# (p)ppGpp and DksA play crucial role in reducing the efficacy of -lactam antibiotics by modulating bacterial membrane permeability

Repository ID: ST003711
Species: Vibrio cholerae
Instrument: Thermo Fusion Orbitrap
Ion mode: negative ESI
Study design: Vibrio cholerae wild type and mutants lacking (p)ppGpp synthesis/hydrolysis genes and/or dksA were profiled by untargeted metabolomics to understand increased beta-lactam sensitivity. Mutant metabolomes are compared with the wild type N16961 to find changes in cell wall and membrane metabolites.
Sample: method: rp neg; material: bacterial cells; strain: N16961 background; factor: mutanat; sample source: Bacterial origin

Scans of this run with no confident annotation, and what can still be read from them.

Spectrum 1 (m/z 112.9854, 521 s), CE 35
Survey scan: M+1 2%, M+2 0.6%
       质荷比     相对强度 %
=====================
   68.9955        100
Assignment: [M-H]- of C2HF3O2, probably Trifluoroacetic acid, O=C(O)C(F)(F)F. Estimated probability 0.81.
Chance of each structure for C2HF3O2 [M-H]-: Trifluoroacetic acid, O=C(O)C(F)(F)F (81%) | not listed (19%)
Peak assignments: 68.9955 CF3-

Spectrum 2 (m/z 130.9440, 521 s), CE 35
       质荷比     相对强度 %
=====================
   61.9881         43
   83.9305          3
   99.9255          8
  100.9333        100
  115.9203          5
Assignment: Likely inorganic or metal-containing ion. Estimated probability 0.80.

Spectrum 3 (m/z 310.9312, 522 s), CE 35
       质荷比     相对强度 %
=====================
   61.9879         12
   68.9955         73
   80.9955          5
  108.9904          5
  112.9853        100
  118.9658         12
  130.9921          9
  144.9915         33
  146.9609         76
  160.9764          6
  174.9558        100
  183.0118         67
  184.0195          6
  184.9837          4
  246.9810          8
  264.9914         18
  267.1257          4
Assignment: Likely inorganic or metal-containing ion. A better scan would help confirm this. Estimated probability 0.78. The spectrum may be mixed.

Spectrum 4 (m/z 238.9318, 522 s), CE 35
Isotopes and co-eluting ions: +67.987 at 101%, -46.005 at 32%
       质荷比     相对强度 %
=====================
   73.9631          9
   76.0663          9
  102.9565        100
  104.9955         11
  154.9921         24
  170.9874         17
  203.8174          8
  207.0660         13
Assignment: Reads as salt cluster ion (C3H3O6ClNa3-). A better scan would help confirm this. Estimated probability 0.93.

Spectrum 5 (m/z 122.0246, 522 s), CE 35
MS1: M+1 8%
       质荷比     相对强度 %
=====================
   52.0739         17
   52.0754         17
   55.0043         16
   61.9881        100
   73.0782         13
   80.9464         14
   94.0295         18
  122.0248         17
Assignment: Best ion formula, uncertain: C6H4NO2-. A better scan would help confirm this. Some main peaks are unassigned, so the spectrum may be mixed.

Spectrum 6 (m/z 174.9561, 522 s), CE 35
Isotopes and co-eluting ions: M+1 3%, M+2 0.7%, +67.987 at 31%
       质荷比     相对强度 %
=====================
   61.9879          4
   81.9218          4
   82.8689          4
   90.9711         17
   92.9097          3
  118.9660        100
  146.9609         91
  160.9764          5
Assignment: Reads as calcium adduct ion (CaC3H3O6-). Estimated probability 0.89.

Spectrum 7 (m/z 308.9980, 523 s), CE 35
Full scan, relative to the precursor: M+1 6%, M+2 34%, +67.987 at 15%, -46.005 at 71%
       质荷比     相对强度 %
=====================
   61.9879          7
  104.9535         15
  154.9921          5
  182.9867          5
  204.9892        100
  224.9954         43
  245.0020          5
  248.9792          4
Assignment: Best ion formula, uncertain: C7H5F7NaO4-. This ion alone may not settle the call. Estimated probability 0.87.
Peak assignments: 245.0020 C6H4F6NaO2- | 224.9954 C6H3F5NaO2- | 182.9867 C6F5O-

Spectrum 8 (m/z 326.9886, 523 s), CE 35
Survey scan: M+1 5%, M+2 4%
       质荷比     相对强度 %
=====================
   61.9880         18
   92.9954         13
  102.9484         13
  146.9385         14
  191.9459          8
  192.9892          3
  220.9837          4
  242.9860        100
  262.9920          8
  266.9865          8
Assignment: Likely inorganic or metal-containing ion. Estimated probability 0.80.

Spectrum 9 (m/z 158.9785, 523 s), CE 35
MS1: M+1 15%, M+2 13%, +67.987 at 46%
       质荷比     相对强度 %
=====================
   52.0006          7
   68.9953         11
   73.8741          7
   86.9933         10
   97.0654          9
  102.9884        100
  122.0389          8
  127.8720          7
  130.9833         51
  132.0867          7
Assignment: Reads as magnesium adduct ion (MgC3H3O6-). A better scan would help confirm this. Estimated probability 0.84.

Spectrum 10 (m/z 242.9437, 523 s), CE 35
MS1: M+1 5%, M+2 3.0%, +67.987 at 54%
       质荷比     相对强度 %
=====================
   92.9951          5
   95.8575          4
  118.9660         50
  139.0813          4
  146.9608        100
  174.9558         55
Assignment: Likely inorganic or metal-containing ion. A better scan would help confirm this. Estimated probability 0.78.

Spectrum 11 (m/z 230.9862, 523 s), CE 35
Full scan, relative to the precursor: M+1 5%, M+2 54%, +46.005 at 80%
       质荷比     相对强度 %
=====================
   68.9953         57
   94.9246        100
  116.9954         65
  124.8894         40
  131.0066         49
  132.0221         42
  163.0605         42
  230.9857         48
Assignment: Likely inorganic or metal-containing ion. A better scan would help confirm this. Estimated probability 0.78.

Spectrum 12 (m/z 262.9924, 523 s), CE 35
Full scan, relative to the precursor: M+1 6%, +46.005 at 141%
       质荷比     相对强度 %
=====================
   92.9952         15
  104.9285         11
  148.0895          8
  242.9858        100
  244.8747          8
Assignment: [M+Na-2H]- of C6H5F7O2; best candidate, uncertain: 3-3-FTCA, O=C(O)CCC(F)(F)C(F)(F)C(F)(F)F. This ion alone may not settle the call. Estimated probability 0.58.
Peak assignments: 242.9858 C6H2F6NaO2-

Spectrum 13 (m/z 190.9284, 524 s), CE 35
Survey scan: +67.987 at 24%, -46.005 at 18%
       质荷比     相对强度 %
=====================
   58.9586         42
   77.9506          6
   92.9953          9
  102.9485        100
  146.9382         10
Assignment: Likely inorganic or metal-containing ion. A better scan would help confirm this. Estimated probability 0.78.

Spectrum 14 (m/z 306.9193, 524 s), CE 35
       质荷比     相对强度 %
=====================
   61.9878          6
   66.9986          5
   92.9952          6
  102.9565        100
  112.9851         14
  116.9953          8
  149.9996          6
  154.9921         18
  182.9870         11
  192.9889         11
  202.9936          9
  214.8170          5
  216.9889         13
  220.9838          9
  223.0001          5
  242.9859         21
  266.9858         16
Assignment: Likely inorganic or metal-containing ion. Estimated probability 0.80. The spectrum may be mixed.

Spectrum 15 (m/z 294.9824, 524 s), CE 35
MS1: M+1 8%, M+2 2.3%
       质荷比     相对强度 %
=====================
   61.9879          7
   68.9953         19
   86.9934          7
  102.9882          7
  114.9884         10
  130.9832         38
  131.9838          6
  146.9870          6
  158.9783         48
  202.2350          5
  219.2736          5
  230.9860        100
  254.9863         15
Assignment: Likely inorganic or metal-containing ion. Estimated probability 0.80.

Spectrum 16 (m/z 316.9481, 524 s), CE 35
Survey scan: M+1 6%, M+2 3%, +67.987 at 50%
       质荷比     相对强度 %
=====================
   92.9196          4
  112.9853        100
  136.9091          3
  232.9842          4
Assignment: Likely inorganic or metal-containing ion. Estimated probability 0.80.

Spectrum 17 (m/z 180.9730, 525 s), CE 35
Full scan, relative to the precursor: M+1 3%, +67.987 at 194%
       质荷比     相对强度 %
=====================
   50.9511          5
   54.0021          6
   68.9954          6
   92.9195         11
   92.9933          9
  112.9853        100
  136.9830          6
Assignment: [M-H+HCOONa]- of C2HF3O2, probably Trifluoroacetic acid, O=C(O)C(F)(F)F. This ion alone may not settle the call. Estimated probability 0.73.
Peak assignments: 136.9830 C2HF3NaO2- | 112.9853 C2F3O2- | 68.9954 CF3-

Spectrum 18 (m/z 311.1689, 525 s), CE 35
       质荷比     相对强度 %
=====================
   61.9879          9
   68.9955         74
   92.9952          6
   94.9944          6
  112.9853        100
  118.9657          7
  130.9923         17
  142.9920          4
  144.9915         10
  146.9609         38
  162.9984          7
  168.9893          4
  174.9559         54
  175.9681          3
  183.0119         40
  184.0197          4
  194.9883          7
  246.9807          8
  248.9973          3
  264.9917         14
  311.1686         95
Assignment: Composition C17H27O3S-; not identified further. A better scan would help confirm this. Some main peaks are unassigned, so the spectrum may be mixed. The spectrum may be mixed.

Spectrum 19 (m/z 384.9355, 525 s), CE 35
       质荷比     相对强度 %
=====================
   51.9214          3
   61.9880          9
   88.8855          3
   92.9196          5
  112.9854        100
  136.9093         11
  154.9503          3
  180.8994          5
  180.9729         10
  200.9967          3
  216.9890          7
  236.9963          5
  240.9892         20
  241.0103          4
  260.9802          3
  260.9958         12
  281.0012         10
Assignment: Likely inorganic or metal-containing ion. A better scan would help confirm this. Estimated probability 0.78. The spectrum may be mixed.
